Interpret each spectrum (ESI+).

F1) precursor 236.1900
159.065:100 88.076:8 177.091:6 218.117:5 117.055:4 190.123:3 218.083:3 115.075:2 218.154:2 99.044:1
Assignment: No confident formula. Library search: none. It comes off at 191 s.

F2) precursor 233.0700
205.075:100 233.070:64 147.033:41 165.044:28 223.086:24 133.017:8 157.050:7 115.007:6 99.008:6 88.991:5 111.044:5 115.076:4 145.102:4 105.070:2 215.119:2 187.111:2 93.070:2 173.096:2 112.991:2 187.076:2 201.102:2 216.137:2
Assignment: Reads as calcium adduct ion (CaC8H17O5+). Confidence 0.70. It comes off at 189 s.

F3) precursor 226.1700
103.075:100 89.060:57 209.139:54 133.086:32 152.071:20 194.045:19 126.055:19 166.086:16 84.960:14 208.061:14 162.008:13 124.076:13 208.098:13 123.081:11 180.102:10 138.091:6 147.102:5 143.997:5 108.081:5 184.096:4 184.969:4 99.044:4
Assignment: No confident formula. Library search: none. It comes off at 169 s.

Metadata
Source given for the study: environmental samples
Mass spectrometer: Q Exactive
Material: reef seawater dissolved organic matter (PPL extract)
Extract: solid-phase extraction (PPL)
Setting: coral reef, Moorea
Title: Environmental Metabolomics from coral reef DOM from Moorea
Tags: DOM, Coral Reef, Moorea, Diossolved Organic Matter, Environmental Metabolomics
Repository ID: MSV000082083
